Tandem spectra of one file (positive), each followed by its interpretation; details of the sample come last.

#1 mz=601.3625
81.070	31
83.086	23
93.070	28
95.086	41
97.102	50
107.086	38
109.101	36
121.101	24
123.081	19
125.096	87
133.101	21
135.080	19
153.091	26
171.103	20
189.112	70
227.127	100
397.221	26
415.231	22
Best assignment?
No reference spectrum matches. Ranked ion formulas (unconfirmed): C37H49N2O5+ (score 0.78, explains 88%). If right, neutral C37H48N2O5, [M+H]+. If C37H49N2O5+: peaks explained: 227.127 C12H19O4+, 189.112 C9H17O4+, 171.103 C9H15O3+, 153.091 C9H13O2+, 133.101 C10H13+, 109.101 C8H13+, 107.086 C8H11+, 97.102 C7H13+, 95.086 C7H11+, 93.070 C7H9+, 83.086 C6H11+, 81.070 C6H9+. Retention 310 s.

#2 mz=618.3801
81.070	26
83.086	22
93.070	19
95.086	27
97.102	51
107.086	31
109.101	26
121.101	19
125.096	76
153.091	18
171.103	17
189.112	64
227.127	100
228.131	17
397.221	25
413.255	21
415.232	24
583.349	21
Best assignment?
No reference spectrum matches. No formula scored well. Small ions: 109.101 C8H13+, 107.086 C8H11+, 97.102 C7H13+, 95.086 C7H11+, 93.070 C7H9+, 83.086 C6H11+, 81.070 C6H9+. Retention 310 s.

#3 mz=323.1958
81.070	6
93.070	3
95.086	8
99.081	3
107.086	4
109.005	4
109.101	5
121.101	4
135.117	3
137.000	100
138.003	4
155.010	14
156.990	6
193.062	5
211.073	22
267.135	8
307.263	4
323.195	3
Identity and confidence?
Composition C17H27N2O4+; not identified further. A better scan would help confirm this. Some main peaks are unassigned, so the spectrum may be mixed. Retention 313 s.

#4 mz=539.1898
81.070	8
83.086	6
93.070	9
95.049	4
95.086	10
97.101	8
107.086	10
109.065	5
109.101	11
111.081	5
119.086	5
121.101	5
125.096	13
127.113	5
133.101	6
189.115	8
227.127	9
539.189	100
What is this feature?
Tentative composition C27H32NaO10+. This ion alone may not settle the call. (p = 0.71). Retention 313 s.
Peak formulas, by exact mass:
539.189 precursor
227.127 C12H19O4+
133.101 C10H13+
119.086 C9H11+
111.081 C7H11O+
109.101 C8H13+
109.065 C7H9O+
107.086 C8H11+
97.101 C7H13+
95.086 C7H11+
95.049 C6H7O+
93.070 C7H9+
83.086 C6H11+
81.070 C6H9+

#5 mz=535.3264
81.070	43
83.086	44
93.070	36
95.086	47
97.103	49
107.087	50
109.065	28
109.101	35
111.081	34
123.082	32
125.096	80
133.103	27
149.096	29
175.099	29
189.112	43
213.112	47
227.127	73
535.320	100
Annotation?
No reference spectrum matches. No formula scored well. Small ions: 149.096 C10H13O+, 111.081 C7H11O+, 109.101 C8H13+, 109.065 C7H9O+, 95.086 C7H11+, 93.070 C7H9+, 83.086 C6H11+, 81.070 C6H9+. Retention 308 s.

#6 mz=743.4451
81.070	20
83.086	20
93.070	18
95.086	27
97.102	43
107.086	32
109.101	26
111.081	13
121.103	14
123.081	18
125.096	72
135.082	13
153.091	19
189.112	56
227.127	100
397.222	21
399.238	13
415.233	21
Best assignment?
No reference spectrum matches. No formula scored well. Small ions: 111.081 C7H11O+, 109.101 C8H13+, 107.086 C8H11+, 97.102 C7H13+, 95.086 C7H11+, 93.070 C7H9+, 83.086 C6H11+, 81.070 C6H9+. Retention 311 s.

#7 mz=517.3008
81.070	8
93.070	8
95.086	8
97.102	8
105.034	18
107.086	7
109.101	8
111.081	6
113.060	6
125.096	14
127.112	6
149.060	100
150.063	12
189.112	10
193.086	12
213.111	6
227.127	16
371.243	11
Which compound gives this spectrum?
Tentative composition C26H45O10+. (p = 0.61). Retention 312 s.
Peak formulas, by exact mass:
371.243 C20H35O6+
227.127 C12H19O4+
193.086 C11H13O3+
189.112 C9H17O4+
149.060 C9H9O2+
127.112 C8H15O+
113.060 C6H9O2+
111.081 C7H11O+
109.101 C8H13+
107.086 C8H11+
105.034 C7H5O+
97.102 C7H13+
95.086 C7H11+
93.070 C7H9+
81.070 C6H9+

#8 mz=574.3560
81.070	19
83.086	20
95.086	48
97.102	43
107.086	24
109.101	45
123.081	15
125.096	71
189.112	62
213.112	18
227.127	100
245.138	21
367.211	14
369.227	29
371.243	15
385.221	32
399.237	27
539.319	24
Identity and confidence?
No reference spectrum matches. No formula scored well. Neutral losses: H2O + NH3 to 539.319. Small ions: 109.101 C8H13+, 107.086 C8H11+, 97.102 C7H13+, 95.086 C7H11+, 83.086 C6H11+, 81.070 C6H9+. Retention 311 s.

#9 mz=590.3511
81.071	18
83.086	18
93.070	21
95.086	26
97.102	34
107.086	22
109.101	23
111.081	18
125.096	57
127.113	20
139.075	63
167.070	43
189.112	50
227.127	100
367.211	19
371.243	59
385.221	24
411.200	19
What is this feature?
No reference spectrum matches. Ranked ion formulas (unconfirmed): C33H52NO6S+ (score 0.11, explains 88%); C27H53NNaO11+ (score 0.09, explains 88%). Small ions: 111.081 C7H11O+, 109.101 C8H13+, 107.086 C8H11+, 97.102 C7H13+, 95.086 C7H11+, 93.070 C7H9+, 83.086 C6H11+. Retention 312 s.

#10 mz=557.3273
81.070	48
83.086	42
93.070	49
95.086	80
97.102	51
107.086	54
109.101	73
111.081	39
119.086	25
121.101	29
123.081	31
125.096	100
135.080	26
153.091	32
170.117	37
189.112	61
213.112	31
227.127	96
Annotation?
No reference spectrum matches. Ranked ion formulas (unconfirmed): C24H49N2O12+ (score 0.34, explains 92%). Small ions: 170.117 C9H16NO2+, 119.086 C9H11+, 111.081 C7H11O+, 109.101 C8H13+, 107.086 C8H11+, 97.102 C7H13+, 95.086 C7H11+, 93.070 C7H9+, 83.086 C6H11+, 81.070 C6H9+. Retention 312 s.

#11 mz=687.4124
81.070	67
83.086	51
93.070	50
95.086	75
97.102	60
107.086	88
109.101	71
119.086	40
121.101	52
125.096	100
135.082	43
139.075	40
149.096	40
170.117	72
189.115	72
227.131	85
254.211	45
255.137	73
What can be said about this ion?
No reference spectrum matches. No formula scored well. Small ions: 170.117 C9H16NO2+, 149.096 C10H13O+, 119.086 C9H11+, 109.101 C8H13+, 107.086 C8H11+, 97.102 C7H13+, 95.086 C7H11+, 93.070 C7H9+, 83.086 C6H11+, 81.070 C6H9+. Retention 313 s.

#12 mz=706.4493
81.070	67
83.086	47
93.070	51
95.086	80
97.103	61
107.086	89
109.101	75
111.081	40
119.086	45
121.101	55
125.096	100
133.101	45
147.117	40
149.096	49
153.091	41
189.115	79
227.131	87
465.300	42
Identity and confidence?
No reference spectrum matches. No formula scored well. Small ions: 149.096 C10H13O+, 147.117 C11H15+, 133.101 C10H13+, 119.086 C9H11+, 111.081 C7H11O+, 109.101 C8H13+, 107.086 C8H11+, 95.086 C7H11+, 93.070 C7H9+, 83.086 C6H11+, 81.070 C6H9+. Retention 314 s.

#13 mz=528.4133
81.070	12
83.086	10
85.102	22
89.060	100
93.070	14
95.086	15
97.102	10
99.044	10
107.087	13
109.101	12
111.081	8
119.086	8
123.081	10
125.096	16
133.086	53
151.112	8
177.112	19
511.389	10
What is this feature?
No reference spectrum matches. No formula scored well. Neutral losses: NH3 to 511.389. Small ions: 151.112 C10H15O+, 133.086 C6H13O3+, 119.086 C9H11+, 111.081 C7H11O+, 109.101 C8H13+, 99.044 C5H7O2+, 97.102 C7H13+, 95.086 C7H11+, 93.070 C7H9+, 89.060 C4H9O2+, 85.102 C6H13+, 83.086 C6H11+, 81.070 C6H9+. Retention 314 s.

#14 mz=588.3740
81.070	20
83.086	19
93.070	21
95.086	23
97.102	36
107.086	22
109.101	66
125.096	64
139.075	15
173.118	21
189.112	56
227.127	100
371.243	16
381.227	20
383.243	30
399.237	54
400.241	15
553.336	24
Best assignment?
Tentative composition C30H54NO10+. Retention 314 s.
Peak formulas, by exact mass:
553.336 C30H49O9+ loss of H2O + NH3
399.237 C21H35O7+
383.243 C21H35O6+
381.227 C21H33O6+
371.243 C20H35O6+
227.127 C12H19O4+
189.112 C9H17O4+
173.118 C9H17O3+
139.075 C8H11O2+
109.101 C8H13+
107.086 C8H11+
97.102 C7H13+
95.086 C7H11+
93.070 C7H9+
83.086 C6H11+
81.070 C6H9+

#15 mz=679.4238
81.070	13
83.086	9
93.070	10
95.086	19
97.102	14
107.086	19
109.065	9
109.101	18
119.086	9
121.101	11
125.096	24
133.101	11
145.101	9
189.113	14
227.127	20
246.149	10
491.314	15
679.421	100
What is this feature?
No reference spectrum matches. No formula scored well. Small ions: 145.101 C11H13+, 133.101 C10H13+, 119.086 C9H11+, 109.101 C8H13+, 109.065 C7H9O+, 107.086 C8H11+, 97.102 C7H13+, 95.086 C7H11+, 93.070 C7H9+, 83.086 C6H11+, 81.070 C6H9+. Retention 309 s.

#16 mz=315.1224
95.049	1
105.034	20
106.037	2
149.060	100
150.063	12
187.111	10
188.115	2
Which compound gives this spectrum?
Likely Diethylene glycol dibenzoate, O=C(OCCOCCOC(=O)c1ccccc1)c1ccccc1 or a close isomer (C18H18O5, [M+H]+). (p = 0.89). Retention 309 s.
Chance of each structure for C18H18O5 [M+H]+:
Diethylene glycol dibenzoate, O=C(OCCOCCOC(=O)c1ccccc1)c1ccccc1: 0.42
other: 0.58
Peak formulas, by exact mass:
187.111 C13H15O+
149.060 C9H9O2+
105.034 C7H5O+

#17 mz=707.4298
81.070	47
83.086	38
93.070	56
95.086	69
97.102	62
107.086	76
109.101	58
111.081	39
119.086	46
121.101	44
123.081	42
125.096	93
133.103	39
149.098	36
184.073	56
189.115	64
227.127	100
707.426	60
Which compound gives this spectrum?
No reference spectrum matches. No formula scored well. Small ions: 119.086 C9H11+, 111.081 C7H11O+, 109.101 C8H13+, 107.086 C8H11+, 97.102 C7H13+, 95.086 C7H11+, 93.070 C7H9+, 83.086 C6H11+, 81.070 C6H9+. Retention 309 s.

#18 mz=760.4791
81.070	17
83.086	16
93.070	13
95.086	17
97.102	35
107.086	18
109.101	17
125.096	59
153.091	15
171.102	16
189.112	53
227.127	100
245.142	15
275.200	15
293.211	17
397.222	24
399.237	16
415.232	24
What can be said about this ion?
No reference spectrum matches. No formula scored well. Small ions: 171.102 C9H15O3+, 109.101 C8H13+, 107.086 C8H11+, 97.102 C7H13+, 95.086 C7H11+, 93.070 C7H9+, 83.086 C6H11+, 81.070 C6H9+. Retention 311 s.

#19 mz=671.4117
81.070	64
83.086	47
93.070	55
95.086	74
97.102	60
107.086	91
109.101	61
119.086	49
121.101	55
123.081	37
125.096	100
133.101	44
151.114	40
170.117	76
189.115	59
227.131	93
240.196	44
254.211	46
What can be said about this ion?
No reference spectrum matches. Ranked ion formulas (unconfirmed): C34H59N2O11+ (score 0.20, explains 96%). Small ions: 133.101 C10H13+, 119.086 C9H11+, 109.101 C8H13+, 107.086 C8H11+, 97.102 C7H13+, 95.086 C7H11+, 93.070 C7H9+, 83.086 C6H11+, 81.070 C6H9+. Retention 310 s.

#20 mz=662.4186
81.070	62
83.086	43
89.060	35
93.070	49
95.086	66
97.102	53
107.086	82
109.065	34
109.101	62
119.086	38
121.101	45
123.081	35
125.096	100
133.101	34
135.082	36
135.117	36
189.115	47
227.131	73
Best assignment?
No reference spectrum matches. No formula scored well. Small ions: 135.117 C10H15+, 133.101 C10H13+, 119.086 C9H11+, 109.101 C8H13+, 109.065 C7H9O+, 107.086 C8H11+, 97.102 C7H13+, 95.086 C7H11+, 93.070 C7H9+, 89.060 C4H9O2+, 83.086 C6H11+, 81.070 C6H9+. Retention 311 s.

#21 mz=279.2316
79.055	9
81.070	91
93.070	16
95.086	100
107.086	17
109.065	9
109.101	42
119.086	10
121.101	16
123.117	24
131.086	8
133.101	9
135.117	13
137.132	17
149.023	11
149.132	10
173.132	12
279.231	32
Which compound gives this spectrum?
Likely the lipid FA 18:3 (C18H30O2, [M+H]+). (p = 0.83). Retention 313 s.
Peak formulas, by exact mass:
279.231 precursor
149.132 C11H17+
137.132 C10H17+
135.117 C10H15+
133.101 C10H13+
131.086 C10H11+
123.117 C9H15+
119.086 C9H11+
109.101 C8H13+
109.065 C7H9O+
107.086 C8H11+
95.086 C7H11+
93.070 C7H9+
81.070 C6H9+
79.055 C6H7+

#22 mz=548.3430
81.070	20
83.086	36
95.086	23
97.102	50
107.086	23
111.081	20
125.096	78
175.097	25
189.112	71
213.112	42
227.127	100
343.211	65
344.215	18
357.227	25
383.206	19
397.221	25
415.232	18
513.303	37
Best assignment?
Tentative composition C27H50NO10+. Retention 312 s.
Peak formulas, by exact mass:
357.227 C19H33O6+
343.211 C18H31O6+
227.127 C12H19O4+
213.112 C11H17O4+
189.112 C9H17O4+
175.097 C8H15O4+
111.081 C7H11O+
107.086 C8H11+
97.102 C7H13+
95.086 C7H11+
83.086 C6H11+
81.070 C6H9+

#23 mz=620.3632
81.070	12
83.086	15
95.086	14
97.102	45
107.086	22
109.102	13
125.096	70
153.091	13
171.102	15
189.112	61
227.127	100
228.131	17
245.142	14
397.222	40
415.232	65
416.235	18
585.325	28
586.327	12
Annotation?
Tentative composition C30H54NO12+. Retention 308 s.
Peak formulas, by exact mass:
415.232 C21H35O8+
397.222 C21H33O7+
245.142 C15H19NO2+•
227.127 C12H19O4+
189.112 C9H17O4+
171.102 C9H15O3+
153.091 C9H13O2+
109.102 C8H13+
107.086 C8H11+
97.102 C7H13+
95.086 C7H11+
83.086 C6H11+
81.070 C6H9+

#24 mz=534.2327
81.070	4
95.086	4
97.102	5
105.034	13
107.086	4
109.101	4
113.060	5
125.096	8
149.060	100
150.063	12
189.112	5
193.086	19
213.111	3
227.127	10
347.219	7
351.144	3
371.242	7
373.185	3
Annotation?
Tentative composition C27H36NO10+. (p = 0.52). Retention 313 s.
Chance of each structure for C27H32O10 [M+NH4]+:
O=C(CCCC(=O)OCCOCCOC(=O)c1ccccc1)OCCOCCOC(=O)c1ccccc1 (in silico): 0.14
other: 0.86
Peak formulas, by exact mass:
227.127 C12H19O4+
193.086 C11H13O3+
189.112 C9H17O4+
149.060 C9H9O2+
113.060 C6H9O2+
109.101 C8H13+
105.034 C7H5O+
97.102 C7H13+

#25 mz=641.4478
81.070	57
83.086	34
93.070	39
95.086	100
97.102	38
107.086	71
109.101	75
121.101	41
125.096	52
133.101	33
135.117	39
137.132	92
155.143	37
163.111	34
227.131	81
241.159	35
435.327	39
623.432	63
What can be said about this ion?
Tentative composition C32H65O12+. A better scan would help confirm this. (p = 0.68). Retention 314 s.
Chance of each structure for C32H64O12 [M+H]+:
CCCCCCCCCCCC(=O)OCCOCCOCCOCCOCCOCCOCCOCCOCCOCCO: 0.48
other: 0.52
Peak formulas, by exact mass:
241.159 C17H21O+
163.111 C11H15O+
155.143 C10H19O+
137.132 C10H17+
135.117 C10H15+
133.101 C10H13+
109.101 C8H13+
107.086 C8H11+
97.102 C7H13+
95.086 C7H11+
93.070 C7H9+
83.086 C6H11+
81.070 C6H9+

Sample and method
Listed for the study as a whole: Homo sapiens, environmental samples
Acquired on: Orbitrap (Q-Exactive)
Study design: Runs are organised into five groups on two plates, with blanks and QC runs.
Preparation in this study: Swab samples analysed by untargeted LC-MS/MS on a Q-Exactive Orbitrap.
Sample: material: swab
Accession: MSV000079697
